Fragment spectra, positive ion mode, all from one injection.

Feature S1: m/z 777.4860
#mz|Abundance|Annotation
493.3004|3|
701.4823|3|
717.4597|100|C41H65O10+ (loss of C2H4O2)
718.4598|38|C41H66O10+•
726.5378|11|
Call: Best ion formula, uncertain: C43H69O12+. (p = 0.59). Eluted at 0.9 min.
Structure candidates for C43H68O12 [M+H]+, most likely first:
  CC(=O)OCC(COC(C)=O)OC(=O)CC(C)CCCCC(C)CC(=O)OC(C)OC(=O)OC1CCC2(C)C(CCC3C2CCC2(C)C(C(C)=O)CCC32)C1 (12%)
  other (88%)

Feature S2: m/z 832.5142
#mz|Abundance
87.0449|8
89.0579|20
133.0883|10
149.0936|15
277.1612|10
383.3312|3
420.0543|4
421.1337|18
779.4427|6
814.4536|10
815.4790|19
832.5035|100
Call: Neutral losses: NH3 to 815.4790. By mass alone: 87.0449 C4H7O2+. Eluted at 2.7 min.

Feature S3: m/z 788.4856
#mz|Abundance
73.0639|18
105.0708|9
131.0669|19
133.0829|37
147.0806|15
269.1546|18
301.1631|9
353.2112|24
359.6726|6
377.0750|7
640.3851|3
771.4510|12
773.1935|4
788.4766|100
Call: Neutral losses: NH3 to 771.4510. By mass alone: 105.0708 C8H9+. Eluted at 2.7 min.

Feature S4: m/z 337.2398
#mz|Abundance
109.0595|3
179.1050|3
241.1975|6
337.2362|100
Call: Best ion formula, uncertain: C20H33O4+. A better scan would help confirm this. Eluted at 2.9 min.

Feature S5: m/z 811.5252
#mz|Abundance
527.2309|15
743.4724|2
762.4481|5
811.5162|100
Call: Best ion formula, uncertain: C39H80KO14+. This ion alone may not settle the call. Eluted at 2.9 min.

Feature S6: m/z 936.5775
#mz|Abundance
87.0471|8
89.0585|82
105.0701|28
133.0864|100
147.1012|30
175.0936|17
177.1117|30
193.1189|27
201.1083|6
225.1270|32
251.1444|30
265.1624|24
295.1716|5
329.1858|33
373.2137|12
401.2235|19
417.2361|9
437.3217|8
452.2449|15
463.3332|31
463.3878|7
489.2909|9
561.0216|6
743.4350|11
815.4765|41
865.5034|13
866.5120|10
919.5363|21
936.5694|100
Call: By mass alone: 133.0864 C6H13O3+, 105.0701 C8H9+, 89.0585 C4H9O2+. Possible markers: 133.0864 (polyethylene glycol unit), 89.0585 (polyethylene glycol unit). Eluted at 3.0 min.

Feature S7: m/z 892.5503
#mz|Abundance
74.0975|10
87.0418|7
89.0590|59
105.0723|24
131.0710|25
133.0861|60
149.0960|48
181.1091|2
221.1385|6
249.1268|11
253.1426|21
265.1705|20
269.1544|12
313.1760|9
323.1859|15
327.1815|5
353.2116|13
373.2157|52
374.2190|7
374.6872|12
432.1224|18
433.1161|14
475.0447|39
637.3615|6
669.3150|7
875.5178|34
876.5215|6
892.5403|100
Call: Neutral losses: NH3 to 875.5178. By mass alone: 133.0861 C6H13O3+, 131.0710 C6H11O3+, 89.0590 C4H9O2+. Possible markers: 133.0861 (polyethylene glycol unit), 89.0590 (polyethylene glycol unit). Eluted at 3.0 min.

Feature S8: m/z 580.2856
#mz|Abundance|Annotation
85.1008|9|C6H13+
86.0961|14|C5H12N+
87.0422|5|
89.0577|2|
104.1047|8|
125.1330|6|C9H17+
133.0844|18|
162.9549|4|C2H5KO4P+
177.1107|7|
178.1134|8|
199.1273|7|
221.1338|7|
225.1237|7|
243.1506|4|
297.1870|6|C18H28KN+•
300.0615|2|
302.1462|6|
307.2665|3|
311.2053|1|
369.2186|3|
403.3357|5|
480.8007|4|
521.2061|35|C25H39KO7P+ (loss of C3H9N)
541.2744|4|
545.4076|5|
572.4044|8|
580.2783|100|C28H48KNO7P+ (precursor)
Call: A weak lead: LPC 20:5, C28H48NO7P, [M+K]+. This ion alone may not settle the call. (p = 0.51). Eluted at 3.1 min.

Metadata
Instrument: 6560 Q-TOF LC/MS
Study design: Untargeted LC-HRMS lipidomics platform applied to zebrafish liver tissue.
Run details: run type: pooled QC
Title: Lipidomics of zebrafish liver tissues
Tags: lipidomics
